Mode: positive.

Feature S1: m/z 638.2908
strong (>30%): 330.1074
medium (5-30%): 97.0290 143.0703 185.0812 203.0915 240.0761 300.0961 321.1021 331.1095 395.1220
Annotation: Small ions: 143.0703 C7H11O3+, 97.0290 C5H5O2+. No confident formula. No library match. Elutes at 29 s.

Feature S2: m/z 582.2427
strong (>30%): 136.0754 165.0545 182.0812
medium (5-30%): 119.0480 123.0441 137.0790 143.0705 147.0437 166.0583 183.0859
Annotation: Small ions: 143.0705 C7H11O3+, 136.0754 C8H10NO+, 123.0441 C7H7O2+. Possible markers: 136.0754 (tyrosine immonium). No confident formula. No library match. Elutes at 20 s.

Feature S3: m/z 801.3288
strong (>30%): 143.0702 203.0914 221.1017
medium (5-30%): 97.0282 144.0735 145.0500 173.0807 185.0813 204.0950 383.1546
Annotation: Small ions: 143.0702 C7H11O3+, 97.0282 C5H5O2+. No confident formula. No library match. Elutes at 19 s.

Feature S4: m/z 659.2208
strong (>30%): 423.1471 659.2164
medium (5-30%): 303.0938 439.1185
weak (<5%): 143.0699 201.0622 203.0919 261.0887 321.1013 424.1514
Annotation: Ranked ion formulas (unconfirmed): C23H40N4O16P+ (100% of fragment height). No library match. Elutes at 15 s.

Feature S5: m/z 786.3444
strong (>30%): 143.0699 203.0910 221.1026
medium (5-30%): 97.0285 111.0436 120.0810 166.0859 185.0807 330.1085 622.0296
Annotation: Small ions: 120.0810 C8H10N+, 97.0285 C5H5O2+. No confident formula. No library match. Elutes at 31 s.

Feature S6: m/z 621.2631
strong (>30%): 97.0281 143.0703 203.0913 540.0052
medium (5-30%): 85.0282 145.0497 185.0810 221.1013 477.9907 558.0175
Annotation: Small ions: 143.0703 C7H11O3+, 97.0281 C5H5O2+, 85.0282 C4H5O2+. Ranked ion formulas (unconfirmed): C24H45O18+ (65% of fragment height). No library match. Elutes at 28 s.

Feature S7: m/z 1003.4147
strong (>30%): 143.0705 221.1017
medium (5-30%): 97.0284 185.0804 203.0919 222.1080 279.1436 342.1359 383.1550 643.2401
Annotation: Small ions: 143.0705 C7H11O3+, 97.0284 C5H5O2+. No confident formula. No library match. Elutes at 36 s.

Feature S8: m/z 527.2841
strong (>30%): 126.0914 [C7H12NO+] 223.1445 [C12H19N2O2+]
medium (5-30%): 84.0802 [C5H10N+] 224.1466 235.1424 253.1533 [C13H21N2O3+] 271.1639 [C13H23N2O4+] 289.1746 [C13H25N2O5+] 509.2723 [C22H41N2O11+ loss of H2O]
weak (<5%): 128.1064 [C7H14NO+]
Annotation: Ion formula probably C22H43N2O12+. Another ion of the same compound would help confirm this. Elutes at 23 s.

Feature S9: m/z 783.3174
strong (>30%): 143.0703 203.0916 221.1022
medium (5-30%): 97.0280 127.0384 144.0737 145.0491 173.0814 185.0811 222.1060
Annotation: Small ions: 143.0703 C7H11O3+. No confident formula. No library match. Elutes at 23 s.

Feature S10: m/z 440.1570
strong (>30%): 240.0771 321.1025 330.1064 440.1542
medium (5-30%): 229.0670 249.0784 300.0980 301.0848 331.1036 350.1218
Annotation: No confident formula. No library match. Elutes at 76 s.

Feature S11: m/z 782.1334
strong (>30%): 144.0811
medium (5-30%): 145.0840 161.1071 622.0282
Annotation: Small ions: 161.1071 C10H13N2+, 144.0811 C10H10N+. No confident formula. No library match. Elutes at 82 s.

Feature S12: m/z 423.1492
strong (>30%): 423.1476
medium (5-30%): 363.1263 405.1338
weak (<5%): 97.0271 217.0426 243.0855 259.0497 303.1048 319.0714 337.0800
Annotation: Ion formula C15H28NaO12+; adduct and structure open. Another ion of the same compound would help confirm this. Elutes at 16 s.

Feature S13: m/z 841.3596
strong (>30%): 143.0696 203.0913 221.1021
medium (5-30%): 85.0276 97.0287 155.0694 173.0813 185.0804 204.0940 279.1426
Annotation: Small ions: 97.0287 C5H5O2+, 85.0276 C4H5O2+. No confident formula. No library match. Elutes at 66 s.

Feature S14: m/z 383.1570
strong (>30%): 85.0281 [C4H5O2+] 97.0284 [C5H5O2+] 143.0701 [C7H11O3+]
medium (5-30%): 103.0382 [C4H7O3+] 109.0288 [C6H5O2+] 113.0594 [C6H9O2+] 127.0391 [C6H7O3+] 127.0751 [C7H11O2+] 145.1341 203.0910 [C9H15O5+]
Annotation: C15H27O11+; most likely C15H26O11 as [M+H]+. No structure assigned. Elutes at 19 s.

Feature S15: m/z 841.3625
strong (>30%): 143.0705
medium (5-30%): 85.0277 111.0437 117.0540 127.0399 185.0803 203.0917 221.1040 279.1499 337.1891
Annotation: Small ions: 143.0705 C7H11O3+, 117.0540 C5H9O3+, 85.0277 C4H5O2+. No confident formula. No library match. Elutes at 104 s.

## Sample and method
Organism: Homo sapiens
Acquired on: maXis
Study design: Untargeted metabolomics of human fecal samples from people with inflammatory bowel disease (Crohn's disease, ulcerative colitis) and healthy people, to relate metabolite profiles to disease group and severity. Runs include extraction blanks, no-injection blanks and standard mixes.
Preparation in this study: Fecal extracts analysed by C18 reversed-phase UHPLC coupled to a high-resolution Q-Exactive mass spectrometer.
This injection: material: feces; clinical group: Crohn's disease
Data set: IBD Severity Part 2 Human Samples
Repository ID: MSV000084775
